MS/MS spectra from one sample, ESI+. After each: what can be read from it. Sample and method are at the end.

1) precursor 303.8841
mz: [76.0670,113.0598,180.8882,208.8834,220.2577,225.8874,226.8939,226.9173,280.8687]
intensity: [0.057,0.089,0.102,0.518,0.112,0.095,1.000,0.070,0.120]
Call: Likely inorganic or metal-containing ion. Retention time: 935 s.

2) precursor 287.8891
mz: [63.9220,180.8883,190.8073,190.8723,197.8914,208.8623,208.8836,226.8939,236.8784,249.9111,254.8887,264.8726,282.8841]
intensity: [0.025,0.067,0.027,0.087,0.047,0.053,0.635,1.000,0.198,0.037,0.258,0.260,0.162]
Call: Likely inorganic or metal-containing ion. Retention time: 925 s.

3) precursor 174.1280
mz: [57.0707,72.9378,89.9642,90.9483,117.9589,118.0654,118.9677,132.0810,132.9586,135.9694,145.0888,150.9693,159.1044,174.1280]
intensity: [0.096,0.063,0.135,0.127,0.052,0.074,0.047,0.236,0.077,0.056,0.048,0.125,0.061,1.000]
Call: Tentatively 2,2,4-Trimethyl-1,2-dihydroquinoline, CC1=CC(C)(C)Nc2ccccc21 (C12H15N, [M+H]+). Retention time: 956 s.

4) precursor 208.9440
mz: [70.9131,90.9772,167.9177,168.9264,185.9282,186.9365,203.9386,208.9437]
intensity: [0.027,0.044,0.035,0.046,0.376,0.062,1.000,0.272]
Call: Likely inorganic or metal-containing ion. Retention time: 932 s.

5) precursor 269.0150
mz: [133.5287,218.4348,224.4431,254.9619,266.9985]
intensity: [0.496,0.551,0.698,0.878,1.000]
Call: Likely siloxane background ion. Retention time: 960 s.

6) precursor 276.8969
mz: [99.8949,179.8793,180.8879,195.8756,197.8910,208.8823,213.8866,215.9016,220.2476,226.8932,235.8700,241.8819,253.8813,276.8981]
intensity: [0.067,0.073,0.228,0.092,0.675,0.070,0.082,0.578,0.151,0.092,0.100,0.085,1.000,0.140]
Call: Likely inorganic or metal-containing ion. Retention time: 929 s.

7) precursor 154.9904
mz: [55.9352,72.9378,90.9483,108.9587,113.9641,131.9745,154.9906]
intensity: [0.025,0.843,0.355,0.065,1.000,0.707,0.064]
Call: Likely inorganic or metal-containing ion. Retention time: 925 s.

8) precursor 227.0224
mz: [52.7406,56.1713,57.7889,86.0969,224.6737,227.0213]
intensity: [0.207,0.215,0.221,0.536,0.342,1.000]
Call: Likely inorganic or metal-containing ion. This scan alone may not settle the call. Retention time: 959 s.

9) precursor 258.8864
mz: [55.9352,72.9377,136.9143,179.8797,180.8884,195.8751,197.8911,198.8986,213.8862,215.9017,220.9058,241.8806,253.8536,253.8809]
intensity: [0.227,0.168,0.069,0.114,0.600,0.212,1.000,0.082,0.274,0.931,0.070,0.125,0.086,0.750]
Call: Likely inorganic or metal-containing ion. Retention time: 936 s.

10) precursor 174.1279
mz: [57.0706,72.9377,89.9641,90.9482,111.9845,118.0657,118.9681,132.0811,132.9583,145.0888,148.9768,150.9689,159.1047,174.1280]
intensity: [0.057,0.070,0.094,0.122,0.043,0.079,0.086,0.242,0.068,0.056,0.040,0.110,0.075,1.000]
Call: Tentatively 2,2,4-Trimethyl-1,2-dihydroquinoline, CC1=CC(C)(C)Nc2ccccc21 (C12H15N, [M+H]+). Retention time: 931 s.

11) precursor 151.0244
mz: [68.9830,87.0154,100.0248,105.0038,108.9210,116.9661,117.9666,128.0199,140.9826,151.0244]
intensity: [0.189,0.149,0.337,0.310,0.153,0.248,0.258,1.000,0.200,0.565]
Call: Likely inorganic or metal-containing ion. This scan alone may not settle the call. Retention time: 957 s.

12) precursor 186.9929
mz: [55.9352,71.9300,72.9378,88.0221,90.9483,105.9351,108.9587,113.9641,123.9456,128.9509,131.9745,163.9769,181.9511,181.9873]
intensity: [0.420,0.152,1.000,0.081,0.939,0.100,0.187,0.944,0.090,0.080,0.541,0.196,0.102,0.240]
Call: Likely inorganic or metal-containing ion. Retention time: 932 s.

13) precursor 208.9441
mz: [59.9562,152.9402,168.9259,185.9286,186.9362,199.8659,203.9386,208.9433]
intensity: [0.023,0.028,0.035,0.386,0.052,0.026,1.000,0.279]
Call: Likely inorganic or metal-containing ion. Retention time: 955 s.

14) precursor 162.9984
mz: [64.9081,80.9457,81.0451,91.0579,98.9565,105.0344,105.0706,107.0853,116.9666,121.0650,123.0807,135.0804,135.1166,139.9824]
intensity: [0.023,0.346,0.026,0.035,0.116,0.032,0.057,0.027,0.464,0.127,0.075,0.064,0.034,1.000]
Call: Likely inorganic or metal-containing ion. Retention time: 959 s.

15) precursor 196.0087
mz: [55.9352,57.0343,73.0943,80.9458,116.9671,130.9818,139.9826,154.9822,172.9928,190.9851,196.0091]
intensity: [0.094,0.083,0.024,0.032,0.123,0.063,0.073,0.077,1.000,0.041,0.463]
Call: Likely inorganic or metal-containing ion. Retention time: 953 s.

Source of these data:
Acquired on: Q Exactive HF
Material: rivulariapeptolide 1155
Run type: standard
Dose: 100 ug/mL
Project: Native Metabolomics - Chymotrypsin Binding Validation Experiments
